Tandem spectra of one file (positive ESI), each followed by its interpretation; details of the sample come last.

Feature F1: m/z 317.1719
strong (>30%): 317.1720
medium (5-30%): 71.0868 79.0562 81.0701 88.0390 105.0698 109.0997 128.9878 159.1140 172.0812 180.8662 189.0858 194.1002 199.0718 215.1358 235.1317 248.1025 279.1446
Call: Best ion formula, uncertain: C17H26NaO4+.

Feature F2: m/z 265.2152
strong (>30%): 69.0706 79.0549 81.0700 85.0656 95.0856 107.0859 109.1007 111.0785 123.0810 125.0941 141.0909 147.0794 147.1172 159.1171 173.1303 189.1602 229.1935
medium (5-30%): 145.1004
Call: Best ion formula, uncertain: C17H29O2+.
Peaks: 69.0706 C5H9+; 79.0549 C6H7+; 81.0700 C6H9+; 85.0656 C5H9O+; 95.0856 C7H11+; 107.0859 C8H11+; 109.1007 C8H13+; 123.0810 C8H11O+; 141.0909 C8H13O2+; 145.1004 C11H13+; 147.1172 C11H15+; 229.1935 C17H25+

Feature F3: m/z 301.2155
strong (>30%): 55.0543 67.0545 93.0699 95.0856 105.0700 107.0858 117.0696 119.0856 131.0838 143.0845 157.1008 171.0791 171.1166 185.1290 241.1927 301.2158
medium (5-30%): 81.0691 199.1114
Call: Tentatively the lipid FA 20:6 (C20H28O2, [M+H]+).
Peaks: 55.0543 C4H7+; 67.0545 C5H7+; 81.0691 C6H9+; 93.0699 C7H9+; 95.0856 C7H11+; 105.0700 C8H9+; 107.0858 C8H11+; 117.0696 C9H9+; 119.0856 C9H11+; 143.0845 C11H11+; 157.1008 C12H13+; 171.0791 C12H11O+; 171.1166 C13H15+; 199.1114 C14H15O+; 241.1927 C18H25+; 301.2158 C20H29O2+ (precursor)

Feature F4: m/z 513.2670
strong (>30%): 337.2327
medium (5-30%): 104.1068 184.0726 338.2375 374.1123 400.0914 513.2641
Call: Losses from the precursor: C6H8O6 to 337.2327. By mass alone: 104.1068 C5H14NO+.

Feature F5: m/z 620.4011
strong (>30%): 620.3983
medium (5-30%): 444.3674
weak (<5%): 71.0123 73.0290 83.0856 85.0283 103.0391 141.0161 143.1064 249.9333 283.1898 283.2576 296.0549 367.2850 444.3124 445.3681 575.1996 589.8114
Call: Losses from the precursor: C6H8O6 to 444.3674. By mass alone: 103.0391 C4H7O3+, 85.0283 C4H5O2+, 83.0856 C6H11+, 73.0290 C3H5O2+, 71.0123 C3H3O2+.

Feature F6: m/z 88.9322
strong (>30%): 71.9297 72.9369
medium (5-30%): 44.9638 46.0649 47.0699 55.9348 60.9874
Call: Reads as inorganic or metal-containing ion.

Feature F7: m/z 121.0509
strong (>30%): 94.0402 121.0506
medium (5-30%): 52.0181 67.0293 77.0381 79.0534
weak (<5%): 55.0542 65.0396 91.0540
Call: Likely Purine, c1ncc2nc[nH]c2n1 (C5H4N4, [M+H]+).
Candidates for C5H4N4 [M+H]+, with the chance of each: Purine, c1ncc2nc[nH]c2n1 84%; not listed 16%
Peaks: 52.0181 C3H2N+; 67.0293 C3H3N2+; 94.0402 C4H4N3+; 121.0506 C5H5N4+ (precursor)

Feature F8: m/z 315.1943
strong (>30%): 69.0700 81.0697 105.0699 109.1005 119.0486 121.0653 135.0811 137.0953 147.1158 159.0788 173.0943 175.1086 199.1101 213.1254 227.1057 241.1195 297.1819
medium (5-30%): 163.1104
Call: [M+H]+ of C20H26O3; best candidate, uncertain: 4-Oxoretinoic acid, CC(C=CC1=C(C)C(=O)CCC1(C)C)=CC=CC(C)=CC(=O)O.
Candidates for C20H26O3 [M+H]+, with the chance of each: 4-Oxoretinoic acid, CC(C=CC1=C(C)C(=O)CCC1(C)C)=CC=CC(C)=CC(=O)O 52%; DACP analog of retinoic acid, CC(=O)C1=C(C=CC(C)=CC=CC(C)=CC(=O)O)C(C)(C)CC1 6%; not listed 42%
Peaks: 69.0700 C5H9+; 81.0697 C6H9+; 105.0699 C8H9+; 109.1005 C8H13+; 119.0486 C8H7O+; 121.0653 C8H9O+; 135.0811 C9H11O+; 137.0953 C9H13O+; 147.1158 C11H15+; 163.1104 C11H15O+; 199.1101 C14H15O+; 213.1254 C15H17O+; 227.1057 C15H15O2+; 297.1819 C20H25O2+

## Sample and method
Source: Homo sapiens
Acquired on: 6545 Q-TOF LC/MS
Study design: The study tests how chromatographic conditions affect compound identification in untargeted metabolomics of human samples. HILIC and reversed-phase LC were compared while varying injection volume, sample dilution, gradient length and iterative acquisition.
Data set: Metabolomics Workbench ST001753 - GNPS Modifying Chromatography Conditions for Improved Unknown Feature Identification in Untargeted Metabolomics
